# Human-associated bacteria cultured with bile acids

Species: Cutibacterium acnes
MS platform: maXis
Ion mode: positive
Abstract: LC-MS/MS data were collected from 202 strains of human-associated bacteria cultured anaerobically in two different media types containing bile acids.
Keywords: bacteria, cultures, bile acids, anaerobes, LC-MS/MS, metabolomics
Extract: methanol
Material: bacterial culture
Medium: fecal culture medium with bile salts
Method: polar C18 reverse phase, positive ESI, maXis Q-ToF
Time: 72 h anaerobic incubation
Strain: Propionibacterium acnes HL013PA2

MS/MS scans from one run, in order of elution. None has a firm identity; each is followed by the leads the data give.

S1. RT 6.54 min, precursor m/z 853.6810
M (5 to 20%) at m/z 86.094, 168.063 [C6H11NNaO3+], 204.083, 264.270 [C18H34N+], 446.907, 672.605, 796.628.
S (20 to 50%) at m/z 184.071, 226.955, 853.677 [C47H95N2NaO7P+ precursor].
VS (over 50%) at m/z 670.611, 671.619, 794.602 [C44H86NNaO7P+], 795.602 [C43H85N2NaO7P+].
A weak lead: SM 42:1;O3, C47H95N2O7P, [M+Na]+. A better scan would help confirm this.

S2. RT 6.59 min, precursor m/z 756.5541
W (up to 5%) at m/z 85.100 [C6H13+].
M (5 to 20%) at m/z 125.000 [C2H6O4P+], 138.055 [C7H8NO2+], 146.983, 200.949, 265.264, 280.925, 485.830, 551.507, 573.485 [C37H65O4+], 697.481 [C39H70O8P+], 698.471 [C38H69NO8P+], 756.552 [C42H79NO8P+ precursor].
VS (over 50%) at m/z 184.074 [C5H15NO4P+].
Likely the lipid PC 34:3 (C42H78NO8P, [M+H]+).

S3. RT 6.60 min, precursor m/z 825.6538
W (up to 5%) at m/z 86.097 [C5H12N+], 640.596, 643.583 [C46H75O+], 765.596.
M (5 to 20%) at m/z 125.001, 640.618, 642.583 [C42H76NO3+], 764.593 [C45H83NO6P+], 766.567, 767.575, 825.642 [C47H90N2O7P+ precursor].
VS (over 50%) at m/z 184.073 [C5H15NO4P+].
Tentative composition C47H90N2O7P+. A better scan would help confirm this.

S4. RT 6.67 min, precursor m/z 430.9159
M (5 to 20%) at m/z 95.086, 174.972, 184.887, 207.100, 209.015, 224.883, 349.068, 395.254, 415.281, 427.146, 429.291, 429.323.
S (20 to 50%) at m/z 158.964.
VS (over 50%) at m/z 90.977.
Reads as inorganic or metal-containing ion. A better scan would help confirm this.

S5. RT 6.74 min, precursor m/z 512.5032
W (up to 5%) at m/z 140.068, 184.072, 184.888, 255.234, 311.291.
M (5 to 20%) at m/z 88.073, 274.273 [C16H36NO2+], 284.267.
S (20 to 50%) at m/z 257.265, 512.501 [C32H66NO3+ precursor].
VS (over 50%) at m/z 256.263 [C16H34NO+], 283.262 [C18H35O2+].
Composition C32H66NO3+; not identified further. A better scan would help confirm this.

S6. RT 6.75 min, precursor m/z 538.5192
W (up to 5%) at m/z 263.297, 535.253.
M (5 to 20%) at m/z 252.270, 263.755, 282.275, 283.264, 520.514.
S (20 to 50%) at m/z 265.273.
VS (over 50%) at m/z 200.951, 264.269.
Composition C34H68NO3+; not identified further. A better scan would help confirm this. Much of the strong signal is not assigned to this ion.

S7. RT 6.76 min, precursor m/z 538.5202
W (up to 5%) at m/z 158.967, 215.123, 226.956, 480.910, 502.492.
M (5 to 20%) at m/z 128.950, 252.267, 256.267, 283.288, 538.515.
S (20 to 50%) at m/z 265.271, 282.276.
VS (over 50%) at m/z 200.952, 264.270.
Composition C34H68NO3+; not identified further. A better scan would help confirm this. Much of the strong signal is not assigned to this ion.

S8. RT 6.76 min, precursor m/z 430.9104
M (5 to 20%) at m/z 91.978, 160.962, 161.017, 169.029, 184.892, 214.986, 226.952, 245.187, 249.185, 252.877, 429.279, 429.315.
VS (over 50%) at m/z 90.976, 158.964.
Likely salt cluster ion: C6H6O12Na7+.

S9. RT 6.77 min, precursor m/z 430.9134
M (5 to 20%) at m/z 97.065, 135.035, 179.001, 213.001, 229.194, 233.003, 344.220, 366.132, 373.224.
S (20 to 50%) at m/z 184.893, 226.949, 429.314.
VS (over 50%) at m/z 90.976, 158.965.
Reads as inorganic or metal-containing ion.

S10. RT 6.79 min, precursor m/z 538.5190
M (5 to 20%) at m/z 200.952, 252.267, 282.275.
S (20 to 50%) at m/z 265.272.
VS (over 50%) at m/z 264.270 [C18H34N+].
A weak lead: Cer 34:1;O2, C34H67NO3, [M+H]+. A better scan would help confirm this.

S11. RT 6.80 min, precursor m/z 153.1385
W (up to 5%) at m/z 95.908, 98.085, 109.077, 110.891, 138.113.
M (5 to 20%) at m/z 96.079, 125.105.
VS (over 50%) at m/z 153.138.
Composition C9H17N2+; not identified further. A better scan would help confirm this.

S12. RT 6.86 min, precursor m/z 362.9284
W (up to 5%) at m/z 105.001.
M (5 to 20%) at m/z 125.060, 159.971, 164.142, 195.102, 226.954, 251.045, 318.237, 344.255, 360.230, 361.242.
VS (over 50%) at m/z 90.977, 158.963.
Likely salt cluster ion: C5H5O10Na6+.

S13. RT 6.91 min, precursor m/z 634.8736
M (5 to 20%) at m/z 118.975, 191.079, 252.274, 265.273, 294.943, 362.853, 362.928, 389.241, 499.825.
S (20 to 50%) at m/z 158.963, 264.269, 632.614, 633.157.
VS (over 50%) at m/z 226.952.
Reads as inorganic or metal-containing ion. A better scan would help confirm this.

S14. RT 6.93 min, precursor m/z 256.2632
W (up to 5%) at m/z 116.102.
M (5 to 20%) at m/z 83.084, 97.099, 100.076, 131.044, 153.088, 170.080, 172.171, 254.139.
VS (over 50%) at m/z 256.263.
Tentative composition C16H34NO+.

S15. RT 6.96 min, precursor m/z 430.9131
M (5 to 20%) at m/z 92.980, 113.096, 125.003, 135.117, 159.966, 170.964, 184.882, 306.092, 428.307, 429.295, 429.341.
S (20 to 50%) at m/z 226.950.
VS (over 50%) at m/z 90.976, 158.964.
Likely salt cluster ion: C6H6O12Na7+.

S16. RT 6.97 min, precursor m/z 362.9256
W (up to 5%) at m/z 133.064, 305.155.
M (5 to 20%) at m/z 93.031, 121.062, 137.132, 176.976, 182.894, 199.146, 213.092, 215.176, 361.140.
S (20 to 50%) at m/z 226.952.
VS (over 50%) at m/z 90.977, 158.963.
Reads as inorganic or metal-containing ion.

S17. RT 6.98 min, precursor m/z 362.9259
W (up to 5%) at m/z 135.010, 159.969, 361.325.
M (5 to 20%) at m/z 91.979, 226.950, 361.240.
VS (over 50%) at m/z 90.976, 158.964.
Reads as inorganic or metal-containing ion.

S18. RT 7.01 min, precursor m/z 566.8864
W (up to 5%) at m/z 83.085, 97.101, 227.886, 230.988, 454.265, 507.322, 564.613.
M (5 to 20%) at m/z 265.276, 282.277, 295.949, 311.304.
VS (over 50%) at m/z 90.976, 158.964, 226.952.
Reads as inorganic or metal-containing ion.

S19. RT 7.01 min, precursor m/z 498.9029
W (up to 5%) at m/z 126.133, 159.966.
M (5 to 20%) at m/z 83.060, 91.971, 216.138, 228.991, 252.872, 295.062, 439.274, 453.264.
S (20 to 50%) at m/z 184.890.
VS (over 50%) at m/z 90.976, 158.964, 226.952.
Likely salt cluster ion: C7H3O10F6Na6+.

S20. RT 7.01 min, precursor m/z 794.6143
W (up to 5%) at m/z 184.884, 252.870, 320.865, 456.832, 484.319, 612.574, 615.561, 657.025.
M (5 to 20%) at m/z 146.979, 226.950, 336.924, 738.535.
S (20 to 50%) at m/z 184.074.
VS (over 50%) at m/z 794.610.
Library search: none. Formula: undetermined.
